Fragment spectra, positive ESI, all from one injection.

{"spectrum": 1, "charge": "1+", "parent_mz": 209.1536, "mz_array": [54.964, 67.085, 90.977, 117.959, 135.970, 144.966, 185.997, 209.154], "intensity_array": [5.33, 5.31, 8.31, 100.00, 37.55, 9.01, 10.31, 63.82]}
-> Best ion formula, uncertain: C13H21O2+. This spectrum alone may not be enough to confirm it. Some main peaks are unassigned, so the spectrum may be mixed. Elutes at 10.6 min.

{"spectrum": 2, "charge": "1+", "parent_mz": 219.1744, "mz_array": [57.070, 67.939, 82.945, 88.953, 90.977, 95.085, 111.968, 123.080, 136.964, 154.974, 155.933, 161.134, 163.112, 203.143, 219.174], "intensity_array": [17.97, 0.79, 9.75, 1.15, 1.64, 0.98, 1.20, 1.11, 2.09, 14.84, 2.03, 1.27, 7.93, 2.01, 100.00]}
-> Best ion formula, uncertain: C15H23O+. Elutes at 10.6 min.

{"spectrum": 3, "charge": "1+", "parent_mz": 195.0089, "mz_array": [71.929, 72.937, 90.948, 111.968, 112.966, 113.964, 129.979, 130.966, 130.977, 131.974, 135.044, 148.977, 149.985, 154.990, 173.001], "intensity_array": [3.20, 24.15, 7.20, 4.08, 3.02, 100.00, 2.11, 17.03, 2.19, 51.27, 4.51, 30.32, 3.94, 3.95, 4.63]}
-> Likely inorganic or metal-containing ion. (p = 0.80). Elutes at 10.6 min.

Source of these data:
MS platform: Q Exactive
Study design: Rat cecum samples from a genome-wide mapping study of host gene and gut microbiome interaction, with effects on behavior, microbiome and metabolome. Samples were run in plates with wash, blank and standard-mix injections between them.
Run type: blank
Method: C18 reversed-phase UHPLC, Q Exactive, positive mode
Project: SEED - Rat Cecum
